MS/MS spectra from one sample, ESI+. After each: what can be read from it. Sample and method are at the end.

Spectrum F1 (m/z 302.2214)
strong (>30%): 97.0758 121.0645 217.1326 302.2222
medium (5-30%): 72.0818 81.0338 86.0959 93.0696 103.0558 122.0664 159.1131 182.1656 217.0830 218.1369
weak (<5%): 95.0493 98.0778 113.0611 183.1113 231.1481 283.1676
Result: Tentative formulas, best first: C18H28N3O+ (71% of fragment height). Top candidate: [M+H]+ of C18H27N3O. Under C18H28N3O+: assigned ions: 231.1481 C14H19N2O+, 217.1326 C13H17N2O+, 182.1656 C10H20N3+, 121.0645 C8H9O+, 103.0558 C8H7+, 97.0758 C5H9N2+, 93.0696 C7H9+, 86.0959 C5H12N+, 81.0338 C5H5O+, 72.0818 C4H10N+. Retention time: 57 s.

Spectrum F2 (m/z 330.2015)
strong (>30%): 149.0596 [C9H9O2+]
medium (5-30%): 105.0333 [C7H5O+] 150.0626 217.1178 [C9H17N2O4+]
weak (<5%): 70.0663 [C4H8N+] 86.0960 205.0378
Result: Best ion formula, uncertain: C15H28N3O5+. Another ion of the same compound would help confirm this. Retention time: 58 s.

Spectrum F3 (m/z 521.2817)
strong (>30%): 188.0705 [C11H10NO2+]
medium (5-30%): 146.0602 [C9H8NO+] 189.0740 205.0968 [C11H13N2O2+] 230.1381 [C11H20NO4+]
weak (<5%): 144.0806 159.0914 164.1061 194.1176 196.1323 206.1006 212.1285 [C11H18NO3+] 248.1492 277.1908 [C16H25N2O2+] 307.2010 325.2132 335.1965 337.1041 437.2411 449.2384 467.2477
Result: C22H41N4O10+; most likely C22H40N4O10 as [M+H]+. No structure assigned. Class: Carboxylic acids and derivatives. A better scan would help confirm this. Retention time: 53 s.

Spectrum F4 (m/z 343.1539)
strong (>30%): 105.0334 [C7H5O+] 163.0754 [C10H11O2+]
medium (5-30%): 106.0366 121.0629 [C8H9O+] 157.0837 [C8H13O3+] 164.0787
weak (<5%): 86.0962 95.0481 117.1015 118.0864 149.0621 183.1109 209.1241 228.1310 229.1160 325.1447
Result: [M+H]+ of C20H22O5; best candidate, uncertain: Di(propylene glycol) dibenzoate, CC(COCC(C)OC(=O)c1ccccc1)OC(=O)c1ccccc1. Class: Benzene and substituted derivatives. Retention time: 47 s.
Structure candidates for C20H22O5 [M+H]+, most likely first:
- Di(propylene glycol) dibenzoate, CC(COCC(C)OC(=O)c1ccccc1)OC(=O)c1ccccc1: 0.60
- 2-(2-benzoyloxypropoxy)propyl benzoate, CC(COC(=O)c1ccccc1)OCC(C)OC(=O)c1ccccc1: 0.11
- 3-(3-benzoyloxypropoxy)propyl benzoate, O=C(OCCCOCCCOC(=O)c1ccccc1)c1ccccc1: 0.10
- 2-(1-benzoyloxypropan-2-yloxy)propyl benzoate, CC(COC(=O)c1ccccc1)OC(C)COC(=O)c1ccccc1: 0.09
- something else: 0.10

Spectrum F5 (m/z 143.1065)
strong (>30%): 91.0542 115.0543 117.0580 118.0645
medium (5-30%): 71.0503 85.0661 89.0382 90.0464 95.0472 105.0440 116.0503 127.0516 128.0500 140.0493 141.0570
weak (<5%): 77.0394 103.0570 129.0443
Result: Best ion formula, uncertain: C8H15O2+. Some main peaks are unassigned, so the spectrum may be mixed. Retention time: 57 s.

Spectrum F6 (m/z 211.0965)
strong (>30%): 105.0341 [C7H5O+ benzoyl] 149.0600 [C9H9O2+ (piece *CCOC(=O)c1ccccc1)]
medium (5-30%): 95.0497 [C6H7O+] 151.0388 [C8H7O3+ loss of C3H8O]
weak (<5%): 77.0397 86.0963 106.0366 122.0358 150.0652 167.0696
Result: Likely 2-(2-Hydroxyethoxy)ethyl benzoate, O=C(OCCOCCO)c1ccccc1 (C11H14O4, [M+H]+). Retention time: 51 s.
Structure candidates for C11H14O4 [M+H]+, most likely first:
- 2-(2-Hydroxyethoxy)ethyl benzoate, O=C(OCCOCCO)c1ccccc1: 0.74
- something else: 0.26

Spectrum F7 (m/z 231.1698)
strong (>30%): 86.0968 [C5H12N+] 116.0705 [C5H10NO2+]
medium (5-30%): 70.0664 [C4H8N+] 72.0819 [C4H10N+] 105.0350 [C7H5O+] 106.0366 117.0746
weak (<5%): 69.0715 [C5H9+] 103.0534 109.0441 126.0899 127.0487 150.0603 197.0102 215.0219
Result: Tentatively H-Ile-Val-OH, CCC(C)C(N)C(=O)NC(C(=O)O)C(C)C or a related isomer (C11H22N2O3, [M+H]+). Class: Carboxylic acids and derivatives. Retention time: 56 s.
Structure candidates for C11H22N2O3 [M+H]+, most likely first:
- H-Ile-Val-OH, CCC(C)C(N)C(=O)NC(C(=O)O)C(C)C: 0.11
- Leucylvaline, CC(C)CC(N)C(=O)NC(C(=O)O)C(C)C: 0.09
- something else: 0.80

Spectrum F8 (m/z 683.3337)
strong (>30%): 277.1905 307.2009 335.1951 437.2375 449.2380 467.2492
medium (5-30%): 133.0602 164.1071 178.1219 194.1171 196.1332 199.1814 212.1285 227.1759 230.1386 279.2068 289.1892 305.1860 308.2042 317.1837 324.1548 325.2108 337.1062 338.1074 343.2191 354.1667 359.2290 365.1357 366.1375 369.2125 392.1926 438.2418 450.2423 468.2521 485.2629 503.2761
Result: Tentative formulas, best first: C40H47N2O8+ (100% of fragment height); C33H51N2O13+ (100% of fragment height). Losses from the precursor: C12H20O10 to 359.2290. Retention time: 50 s.

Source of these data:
Species: Homo sapiens
Instrument: maXis
Preparation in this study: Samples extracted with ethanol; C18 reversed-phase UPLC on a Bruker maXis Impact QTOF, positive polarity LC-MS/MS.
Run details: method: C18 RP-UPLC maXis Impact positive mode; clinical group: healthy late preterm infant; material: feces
